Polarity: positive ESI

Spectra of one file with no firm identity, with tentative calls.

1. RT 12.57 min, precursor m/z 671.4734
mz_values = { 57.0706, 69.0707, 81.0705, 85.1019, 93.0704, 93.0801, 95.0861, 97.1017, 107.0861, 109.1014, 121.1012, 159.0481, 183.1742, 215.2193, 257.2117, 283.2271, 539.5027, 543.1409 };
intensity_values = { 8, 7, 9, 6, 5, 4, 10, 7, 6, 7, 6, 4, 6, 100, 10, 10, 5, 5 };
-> By mass alone: 109.1014 C8H13+, 107.0861 C8H11+, 97.1017 C7H13+, 95.0861 C7H11+, 93.0704 C7H9+, 85.1019 C6H13+, 81.0705 C6H9+, 69.0707 C5H9+, 57.0706 C4H9+.

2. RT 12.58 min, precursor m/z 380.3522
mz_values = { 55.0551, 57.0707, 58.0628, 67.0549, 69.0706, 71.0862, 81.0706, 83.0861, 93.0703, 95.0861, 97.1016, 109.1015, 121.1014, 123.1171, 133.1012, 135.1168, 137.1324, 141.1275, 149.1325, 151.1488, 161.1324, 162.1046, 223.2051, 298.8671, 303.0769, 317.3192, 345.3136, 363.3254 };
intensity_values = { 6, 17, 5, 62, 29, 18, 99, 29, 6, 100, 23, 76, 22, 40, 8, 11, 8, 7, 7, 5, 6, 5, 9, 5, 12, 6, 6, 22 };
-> Likely formula C24H42O2 ([M+NH4]+, ion C24H46NO2+). Estimated probability 0.84.
Fragment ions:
161.1324 = C12H17+
151.1488 = C11H19+
149.1325 = C11H17+
141.1275 = C9H17O+
137.1324 = C10H17+
133.1012 = C10H13+
109.1015 = C8H13+
97.1016 = C7H13+
95.0861 = C7H11+
93.0703 = C7H9+
83.0861 = C6H11+
81.0706 = C6H9+
71.0862 = C5H11+
69.0706 = C5H9+
67.0549 = C5H7+
57.0707 = C4H9+
55.0551 = C4H7+

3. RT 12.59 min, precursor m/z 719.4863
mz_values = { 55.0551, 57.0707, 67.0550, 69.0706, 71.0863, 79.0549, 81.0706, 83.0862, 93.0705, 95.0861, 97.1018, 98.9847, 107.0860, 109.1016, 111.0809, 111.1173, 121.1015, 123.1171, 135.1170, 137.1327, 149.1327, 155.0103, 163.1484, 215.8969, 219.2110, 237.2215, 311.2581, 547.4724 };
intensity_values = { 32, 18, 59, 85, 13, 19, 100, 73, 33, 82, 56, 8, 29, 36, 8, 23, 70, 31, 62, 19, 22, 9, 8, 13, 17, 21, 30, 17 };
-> Best ion formula, uncertain: C38H72O10P+.
Fragment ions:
219.2110 = C16H27+
163.1484 = C12H19+
155.0103 = C3H8O5P+
149.1327 = C11H17+
137.1327 = C10H17+
111.1173 = C8H15+
111.0809 = C7H11O+
109.1016 = C8H13+
107.0860 = C8H11+
98.9847 = H4O4P+
97.1018 = C7H13+
95.0861 = C7H11+
93.0705 = C7H9+
83.0862 = C6H11+
81.0706 = C6H9+
79.0549 = C6H7+
71.0863 = C5H11+
69.0706 = C5H9+
67.0550 = C5H7+
57.0707 = C4H9+
55.0551 = C4H7+

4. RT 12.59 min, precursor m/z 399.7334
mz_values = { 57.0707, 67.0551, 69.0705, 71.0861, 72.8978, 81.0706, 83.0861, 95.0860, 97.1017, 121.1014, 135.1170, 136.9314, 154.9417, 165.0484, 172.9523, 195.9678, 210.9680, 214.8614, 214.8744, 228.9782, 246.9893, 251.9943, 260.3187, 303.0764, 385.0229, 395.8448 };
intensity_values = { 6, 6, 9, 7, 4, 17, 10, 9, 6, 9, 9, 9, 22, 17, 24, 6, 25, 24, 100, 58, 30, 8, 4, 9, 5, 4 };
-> By mass alone: 97.1017 C7H13+, 95.0860 C7H11+, 83.0861 C6H11+, 81.0706 C6H9+, 71.0861 C5H11+, 69.0705 C5H9+, 67.0551 C5H7+.

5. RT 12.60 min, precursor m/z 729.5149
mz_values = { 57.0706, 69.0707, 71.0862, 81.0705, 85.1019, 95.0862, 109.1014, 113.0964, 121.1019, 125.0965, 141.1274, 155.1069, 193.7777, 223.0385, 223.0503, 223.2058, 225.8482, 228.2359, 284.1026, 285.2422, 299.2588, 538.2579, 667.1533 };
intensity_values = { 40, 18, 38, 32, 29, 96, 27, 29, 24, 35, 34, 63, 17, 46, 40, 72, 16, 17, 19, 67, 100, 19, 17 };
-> Best ion formula, uncertain: C40H73O11+. Estimated probability 0.61.
Fragment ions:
299.2588 = C18H35O3+
155.1069 = C9H15O2+
141.1274 = C9H17O+
125.0965 = C8H13O+
113.0964 = C7H13O+
109.1014 = C8H13+
95.0862 = C7H11+
85.1019 = C6H13+
81.0705 = C6H9+
71.0862 = C5H11+
69.0707 = C5H9+
57.0706 = C4H9+

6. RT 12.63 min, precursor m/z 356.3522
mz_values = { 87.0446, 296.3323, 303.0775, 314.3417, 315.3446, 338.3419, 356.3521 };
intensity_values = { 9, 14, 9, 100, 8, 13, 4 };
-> Neutral losses: C2H4O2 to 296.3323. By mass alone: 87.0446 C4H7O2+.

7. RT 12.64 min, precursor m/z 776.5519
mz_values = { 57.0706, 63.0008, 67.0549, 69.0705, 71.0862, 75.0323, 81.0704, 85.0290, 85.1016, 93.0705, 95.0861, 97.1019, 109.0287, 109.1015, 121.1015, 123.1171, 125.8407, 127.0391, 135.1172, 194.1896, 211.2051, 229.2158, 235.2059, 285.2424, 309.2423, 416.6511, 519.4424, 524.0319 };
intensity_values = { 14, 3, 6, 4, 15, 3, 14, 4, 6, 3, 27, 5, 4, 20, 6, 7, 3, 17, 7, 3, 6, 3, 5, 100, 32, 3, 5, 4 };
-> By mass alone: 109.1015 C8H13+, 97.1019 C7H13+, 95.0861 C7H11+, 85.1016 C6H13+, 81.0704 C6H9+, 71.0862 C5H11+, 67.0549 C5H7+, 57.0706 C4H9+.

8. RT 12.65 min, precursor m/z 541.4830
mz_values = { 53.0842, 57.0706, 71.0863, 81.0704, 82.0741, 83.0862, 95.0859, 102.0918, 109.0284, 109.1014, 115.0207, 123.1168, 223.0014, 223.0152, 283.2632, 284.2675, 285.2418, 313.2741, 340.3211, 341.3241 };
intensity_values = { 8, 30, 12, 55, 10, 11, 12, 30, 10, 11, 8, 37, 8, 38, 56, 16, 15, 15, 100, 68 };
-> Best ion formula, uncertain: C33H65O5+.

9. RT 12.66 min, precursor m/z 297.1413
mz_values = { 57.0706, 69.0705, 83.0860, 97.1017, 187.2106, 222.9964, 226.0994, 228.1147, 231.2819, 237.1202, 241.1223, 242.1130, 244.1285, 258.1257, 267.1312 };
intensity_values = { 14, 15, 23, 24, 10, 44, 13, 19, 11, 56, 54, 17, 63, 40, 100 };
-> Neutral losses: CH2O to 267.1312. By mass alone: 97.1017 C7H13+, 83.0860 C6H11+, 69.0705 C5H9+, 57.0706 C4H9+.

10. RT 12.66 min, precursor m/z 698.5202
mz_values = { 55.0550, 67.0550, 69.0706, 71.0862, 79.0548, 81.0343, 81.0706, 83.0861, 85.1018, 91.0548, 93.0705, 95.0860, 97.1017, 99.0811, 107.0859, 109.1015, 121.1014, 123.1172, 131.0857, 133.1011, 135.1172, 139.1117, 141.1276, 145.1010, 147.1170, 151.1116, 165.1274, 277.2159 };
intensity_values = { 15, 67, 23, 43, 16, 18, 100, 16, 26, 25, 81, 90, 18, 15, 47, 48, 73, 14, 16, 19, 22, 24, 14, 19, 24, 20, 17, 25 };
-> By mass alone: 109.1015 C8H13+, 107.0859 C8H11+, 99.0811 C6H11O+, 97.1017 C7H13+, 95.0860 C7H11+, 93.0705 C7H9+, 91.0548 C7H7+, 85.1018 C6H13+, 83.0861 C6H11+, 81.0706 C6H9+, 81.0343 C5H5O+, 79.0548 C6H7+, 71.0862 C5H11+, 69.0706 C5H9+, 67.0550 C5H7+, 55.0550 C4H7+. Commonly read as 91.0548 (benzyl or tropylium), though other structures fit.

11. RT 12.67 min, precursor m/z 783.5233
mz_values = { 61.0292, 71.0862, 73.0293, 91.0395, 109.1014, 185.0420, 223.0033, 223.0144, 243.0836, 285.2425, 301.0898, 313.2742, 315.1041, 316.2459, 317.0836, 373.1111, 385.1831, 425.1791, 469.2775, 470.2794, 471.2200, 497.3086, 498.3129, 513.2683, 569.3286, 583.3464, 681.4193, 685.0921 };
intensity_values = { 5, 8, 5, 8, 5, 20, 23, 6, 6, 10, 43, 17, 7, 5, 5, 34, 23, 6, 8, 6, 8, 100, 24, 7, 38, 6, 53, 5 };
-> By mass alone: 109.1014 C8H13+, 91.0395 C3H7O3+, 73.0293 C3H5O2+, 71.0862 C5H11+, 61.0292 C2H5O2+.

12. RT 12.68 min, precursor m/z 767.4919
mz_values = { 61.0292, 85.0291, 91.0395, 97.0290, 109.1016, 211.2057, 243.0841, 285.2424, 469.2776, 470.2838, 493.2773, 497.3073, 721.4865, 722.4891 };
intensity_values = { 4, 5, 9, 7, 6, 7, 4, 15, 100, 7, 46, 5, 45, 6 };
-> By mass alone: 109.1016 C8H13+, 97.0290 C5H5O2+, 91.0395 C3H7O3+, 85.0291 C4H5O2+.

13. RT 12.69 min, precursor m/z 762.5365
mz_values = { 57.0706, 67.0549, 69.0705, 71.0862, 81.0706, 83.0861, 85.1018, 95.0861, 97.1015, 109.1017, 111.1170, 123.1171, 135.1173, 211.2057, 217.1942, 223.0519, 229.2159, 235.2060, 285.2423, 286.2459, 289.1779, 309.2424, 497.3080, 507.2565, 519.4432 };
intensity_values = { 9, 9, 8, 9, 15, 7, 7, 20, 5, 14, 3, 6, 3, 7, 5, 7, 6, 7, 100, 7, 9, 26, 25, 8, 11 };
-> By mass alone: 109.1017 C8H13+, 97.1015 C7H13+, 95.0861 C7H11+, 85.1018 C6H13+, 83.0861 C6H11+, 81.0706 C6H9+, 71.0862 C5H11+, 69.0705 C5H9+, 67.0549 C5H7+, 57.0706 C4H9+.

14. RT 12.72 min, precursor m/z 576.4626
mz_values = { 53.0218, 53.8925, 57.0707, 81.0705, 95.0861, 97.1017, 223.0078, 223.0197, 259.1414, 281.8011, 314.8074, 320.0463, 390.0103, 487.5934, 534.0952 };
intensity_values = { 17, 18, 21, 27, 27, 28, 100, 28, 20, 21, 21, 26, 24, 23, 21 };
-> Best ion formula, uncertain: C35H62NO5+. Another ion of the same compound would help confirm this. Some main peaks are unassigned, so the spectrum may be mixed.

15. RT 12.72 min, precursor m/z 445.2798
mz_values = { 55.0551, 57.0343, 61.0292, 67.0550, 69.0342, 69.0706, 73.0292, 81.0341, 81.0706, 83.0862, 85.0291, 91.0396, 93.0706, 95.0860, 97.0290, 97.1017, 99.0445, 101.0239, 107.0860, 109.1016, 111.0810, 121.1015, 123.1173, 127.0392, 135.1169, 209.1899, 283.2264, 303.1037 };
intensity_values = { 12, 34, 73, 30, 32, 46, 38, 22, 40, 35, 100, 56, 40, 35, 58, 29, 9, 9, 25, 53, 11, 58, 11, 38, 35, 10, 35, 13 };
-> Candidate ion formulas, none certain: C23H41O8+, score 0.86. If right, neutral C23H40O8, [M+H]+. Under C23H41O8+: assigned ions: 127.0392 C6H7O3+, 111.0810 C7H11O+, 109.1016 C8H13+, 107.0860 C8H11+, 101.0239 C4H5O3+, 99.0445 C5H7O2+, 97.1017 C7H13+, 97.0290 C5H5O2+, 95.0860 C7H11+, 93.0706 C7H9+, 91.0396 C3H7O3+, 85.0291 C4H5O2+, 83.0862 C6H11+, 81.0706 C6H9+, 81.0341 C5H5O+, 73.0292 C3H5O2+, 69.0706 C5H9+, 69.0342 C4H5O+, 67.0550 C5H7+, 61.0292 C2H5O2+, 57.0343 C3H5O+, 55.0551 C4H7+.

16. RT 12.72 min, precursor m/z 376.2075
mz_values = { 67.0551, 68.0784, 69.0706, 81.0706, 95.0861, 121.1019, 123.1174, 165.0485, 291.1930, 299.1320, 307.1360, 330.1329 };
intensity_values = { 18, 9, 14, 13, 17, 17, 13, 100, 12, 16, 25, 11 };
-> By mass alone: 95.0861 C7H11+, 81.0706 C6H9+, 69.0706 C5H9+, 67.0551 C5H7+.

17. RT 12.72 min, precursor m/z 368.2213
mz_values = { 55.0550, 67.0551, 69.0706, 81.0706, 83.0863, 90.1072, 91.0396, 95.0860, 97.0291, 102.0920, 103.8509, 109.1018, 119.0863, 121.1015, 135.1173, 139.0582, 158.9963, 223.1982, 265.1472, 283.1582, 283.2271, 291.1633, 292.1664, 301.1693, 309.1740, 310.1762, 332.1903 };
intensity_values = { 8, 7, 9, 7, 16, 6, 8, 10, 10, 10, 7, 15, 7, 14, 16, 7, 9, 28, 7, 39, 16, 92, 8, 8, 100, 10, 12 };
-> By mass alone: 119.0863 C9H11+, 109.1018 C8H13+, 102.0920 C5H12NO+, 97.0291 C5H5O2+, 95.0860 C7H11+, 91.0396 C3H7O3+, 83.0863 C6H11+, 81.0706 C6H9+, 69.0706 C5H9+, 55.0550 C4H7+. Candidate ion formulas, none certain: C23H30NO3+, score 0.46.

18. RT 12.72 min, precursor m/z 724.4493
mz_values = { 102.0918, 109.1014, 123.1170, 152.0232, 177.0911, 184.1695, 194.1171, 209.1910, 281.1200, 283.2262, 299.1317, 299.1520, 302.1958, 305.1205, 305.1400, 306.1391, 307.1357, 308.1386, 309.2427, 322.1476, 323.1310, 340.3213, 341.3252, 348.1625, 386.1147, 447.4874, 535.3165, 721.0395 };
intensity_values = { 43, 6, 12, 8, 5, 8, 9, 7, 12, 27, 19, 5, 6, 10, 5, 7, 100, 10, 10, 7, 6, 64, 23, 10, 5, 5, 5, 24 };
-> By mass alone: 109.1014 C8H13+, 102.0918 C5H12NO+.

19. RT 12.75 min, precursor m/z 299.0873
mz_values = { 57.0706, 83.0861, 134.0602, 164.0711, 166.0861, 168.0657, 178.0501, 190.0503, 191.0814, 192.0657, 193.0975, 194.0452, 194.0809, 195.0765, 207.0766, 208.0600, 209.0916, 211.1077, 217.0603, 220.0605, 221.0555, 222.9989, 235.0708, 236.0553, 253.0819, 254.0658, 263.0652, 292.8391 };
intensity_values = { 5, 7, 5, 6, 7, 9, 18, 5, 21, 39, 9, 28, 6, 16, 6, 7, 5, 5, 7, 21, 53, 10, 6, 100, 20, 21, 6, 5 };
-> Likely formula C12H14N2O7 ([M+H]+, ion C12H15N2O7+).
